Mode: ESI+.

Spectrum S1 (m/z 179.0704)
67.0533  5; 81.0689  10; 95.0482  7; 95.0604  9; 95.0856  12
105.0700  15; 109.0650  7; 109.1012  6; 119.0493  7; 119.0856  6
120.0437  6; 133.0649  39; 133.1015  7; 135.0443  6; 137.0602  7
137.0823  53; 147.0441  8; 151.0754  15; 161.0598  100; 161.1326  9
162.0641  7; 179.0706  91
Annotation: Ion C10H11O3+, likely [M+H]+ of C10H10O3; structure open. Estimated probability 0.85. Eluted at 0.1 min.
Annotated peaks: 179.0706 C10H11O3+ (precursor) | 161.0598 C10H9O2+ | 151.0754 C9H11O2+ | 147.0441 C9H7O2+ | 137.0602 C8H9O2+ | 135.0443 C8H7O2+ | 133.0649 C9H9O+ | 119.0493 C8H7O+ | 109.0650 C7H9O+ | 105.0700 C8H9+ | 95.0856 C7H11+ | 95.0482 C6H7O+ | 81.0689 C6H9+ | 67.0533 C5H7+

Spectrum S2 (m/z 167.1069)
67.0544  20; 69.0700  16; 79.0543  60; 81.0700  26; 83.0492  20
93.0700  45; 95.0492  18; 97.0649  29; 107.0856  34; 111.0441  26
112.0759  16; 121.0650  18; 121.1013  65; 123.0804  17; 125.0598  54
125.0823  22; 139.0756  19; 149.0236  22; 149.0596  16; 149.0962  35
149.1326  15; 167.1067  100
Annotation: Neutral losses: H2O to 149.0962, C3H6 to 125.0598, CH2O2 to 121.1013, C2H4O2 to 107.0856. Small ions: 149.0962 C10H13O+, 139.0756 C8H11O2+, 125.0598 C7H9O2+, 123.0804 C8H11O+, 121.1013 C9H13+, 121.0650 C8H9O+, 112.0759 C6H10NO+, 111.0441 C6H7O2+, 107.0856 C8H11+, 97.0649 C6H9O+, 95.0492 C6H7O+, 93.0700 C7H9+, 83.0492 C5H7O+, 81.0700 C6H9+, 79.0543 C6H7+, 69.0700 C5H9+, 67.0544 C5H7+. Eluted at 0.1 min.

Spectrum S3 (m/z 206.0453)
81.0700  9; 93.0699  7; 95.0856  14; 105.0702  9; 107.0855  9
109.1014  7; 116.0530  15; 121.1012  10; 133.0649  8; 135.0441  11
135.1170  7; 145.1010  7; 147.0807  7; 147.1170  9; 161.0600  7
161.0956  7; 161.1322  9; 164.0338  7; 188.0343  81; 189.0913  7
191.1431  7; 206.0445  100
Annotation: Ion formula probably C10H8NO4+. A better scan would help confirm this. Estimated probability 0.78. Eluted at 0.1 min.
Annotated peaks: 206.0445 C10H8NO4+ (precursor) | 188.0343 C10H6NO3+ | 164.0338 C8H6NO3+ | 135.0441 C8H7O2+

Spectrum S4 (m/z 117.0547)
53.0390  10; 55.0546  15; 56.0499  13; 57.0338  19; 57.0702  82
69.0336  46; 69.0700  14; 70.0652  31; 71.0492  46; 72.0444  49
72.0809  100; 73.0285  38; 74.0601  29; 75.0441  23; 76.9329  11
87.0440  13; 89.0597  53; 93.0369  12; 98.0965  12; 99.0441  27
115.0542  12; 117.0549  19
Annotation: Neutral losses: H2O to 99.0441, CO to 89.0597, C2H2O to 75.0441, CH2O2 to 71.0492. Small ions: 99.0441 C5H7O2+, 89.0597 C4H9O2+, 87.0440 C4H7O2+, 75.0441 C3H7O2+, 73.0285 C3H5O2+, 72.0444 C3H6NO+, 71.0492 C4H7O+, 69.0700 C5H9+, 69.0336 C4H5O+, 57.0702 C4H9+, 57.0338 C3H5O+, 56.0499 C3H6N+, 55.0546 C4H7+, 53.0390 C4H5+. Possible markers: 89.0597 (polyethylene glycol unit). Eluted at 0.2 min.

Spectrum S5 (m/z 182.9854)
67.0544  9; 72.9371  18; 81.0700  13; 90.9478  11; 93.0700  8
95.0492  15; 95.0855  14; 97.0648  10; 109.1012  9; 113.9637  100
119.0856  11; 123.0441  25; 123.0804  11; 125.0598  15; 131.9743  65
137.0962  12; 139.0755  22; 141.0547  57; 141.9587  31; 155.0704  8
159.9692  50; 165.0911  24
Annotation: Reads as iron adduct ion (FeC5H7N2O2+). Estimated probability 0.80. Eluted at 0.2 min.

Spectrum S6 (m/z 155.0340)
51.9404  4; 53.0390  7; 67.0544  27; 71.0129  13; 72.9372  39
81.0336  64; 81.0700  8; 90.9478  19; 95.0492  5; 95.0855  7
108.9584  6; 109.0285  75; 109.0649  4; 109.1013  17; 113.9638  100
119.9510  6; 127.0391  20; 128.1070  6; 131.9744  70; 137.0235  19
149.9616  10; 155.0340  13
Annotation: Ion C7H7O4+, likely [M+H]+ of C7H6O4; structure open. Much of the strong signal is not assigned to this ion. Eluted at 0.2 min.

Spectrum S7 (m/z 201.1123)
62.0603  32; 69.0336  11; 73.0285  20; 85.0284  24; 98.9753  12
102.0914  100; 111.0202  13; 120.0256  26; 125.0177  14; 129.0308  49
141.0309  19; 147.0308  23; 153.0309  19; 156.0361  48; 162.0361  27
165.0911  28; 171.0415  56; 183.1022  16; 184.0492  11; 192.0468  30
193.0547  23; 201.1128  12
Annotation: Composition C10H17O4+; not identified further. A better scan would help confirm this. Much of the strong signal is not assigned to this ion. Eluted at 0.2 min.

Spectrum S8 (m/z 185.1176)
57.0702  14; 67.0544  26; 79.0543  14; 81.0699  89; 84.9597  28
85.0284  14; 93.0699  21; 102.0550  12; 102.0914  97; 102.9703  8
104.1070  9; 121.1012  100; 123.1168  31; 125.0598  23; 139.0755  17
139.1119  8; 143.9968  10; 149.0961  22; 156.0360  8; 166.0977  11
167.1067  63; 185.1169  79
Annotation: Ion C10H17O3+, likely [M+H]+ of C10H16O3; structure open. Estimated probability 0.89. Eluted at 0.2 min.
Annotated peaks: 185.1169 C10H17O3+ (precursor) | 167.1067 C10H15O2+ | 149.0961 C10H13O+ | 139.1119 C9H15O+ | 139.0755 C8H11O2+ | 125.0598 C7H9O2+ | 123.1168 C9H15+ | 121.1012 C9H13+ | 93.0699 C7H9+ | 85.0284 C4H5O2+ | 81.0699 C6H9+ | 79.0543 C6H7+ | 67.0544 C5H7+ | 57.0702 C4H9+

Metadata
Sample origin: Alternaria
MS platform: Q Exactive
This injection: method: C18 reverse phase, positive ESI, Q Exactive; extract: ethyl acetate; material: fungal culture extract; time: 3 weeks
Title: Chemical and Genetic Fungal Diversity
Tags: LCMS, ALTERNARIA
